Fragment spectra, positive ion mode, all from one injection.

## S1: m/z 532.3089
89.0602: 17 (C4H9O2+)
97.1015: 14 (C7H13+)
100.0760: 100
118.0864: 22
125.0962: 21 (C8H13O+)
133.0859: 11
184.0733: 19 (C9H12O4+•)
189.1120: 30 (C9H17O4+)
225.1480: 10 (C13H21O3+)
227.1273: 35 (C12H19O4+)
245.1379: 14 (C12H21O5+)
270.1697: 40 (C14H24NO4+)
514.2984: 19
515.3029: 9
Call: Tentative composition C26H46NO10+. The call may need more than this one scan. It comes off at 4.4 min.

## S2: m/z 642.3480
87.0445: 10 (C4H7O2+)
89.0602: 57 (C4H9O2+)
121.0650: 4
133.0859: 41
135.0804: 32 (C9H11O+)
136.0836: 3
161.0961: 3
177.1121: 12 (C8H17O4+)
227.1271: 4
239.1176: 3
299.1274: 100 (C18H19O4+)
300.1308: 21
343.1533: 7 (C20H23O5+)
625.3193: 4
Call: Tentative composition C32H52NO12+. It comes off at 4.4 min.
Possible structures for C32H48O12 [M+NH4]+ (probability): CC(C)(c1ccc(O)cc1)c1ccc(OC(=O)OCCOCCOCCOCCOCCOCCOCCOCCO)cc1 (in silico) 0.10; not listed 0.90

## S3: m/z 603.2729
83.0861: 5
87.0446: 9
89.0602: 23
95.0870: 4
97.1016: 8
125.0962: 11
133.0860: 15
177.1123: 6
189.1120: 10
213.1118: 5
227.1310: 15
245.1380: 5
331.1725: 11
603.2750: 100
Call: Fragments with one fitting formula: 125.0962 C8H13O+, 97.1016 C7H13+, 89.0602 C4H9O2+, 87.0446 C4H7O2+, 83.0861 C6H11+. Often a marker: 89.0602 (polyethylene glycol unit); isomers are possible. Formula candidates: C31H43N2O8S+ (96% of fragment height). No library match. It comes off at 4.4 min.

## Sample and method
Source given for the study: environmental samples
Acquired on: Q Exactive
Study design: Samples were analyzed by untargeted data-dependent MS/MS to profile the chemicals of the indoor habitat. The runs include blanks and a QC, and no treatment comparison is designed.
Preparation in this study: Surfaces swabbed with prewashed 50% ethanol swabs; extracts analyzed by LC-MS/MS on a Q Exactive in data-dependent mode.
Setting: roommates apartment
Material: surface swab
Extract: 50% ethanol swab
Title: MS Human Habitat Group 4
